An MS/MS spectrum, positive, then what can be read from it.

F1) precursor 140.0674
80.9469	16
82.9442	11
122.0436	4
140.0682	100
Ion formula C5H11NNaO2+; adduct and structure open. Another ion of the same compound would help confirm this. Retention 15 s.

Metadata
Organism: Homo sapiens
Mass spectrometer: maXis
Dataset: DrugMetabolism
Accession: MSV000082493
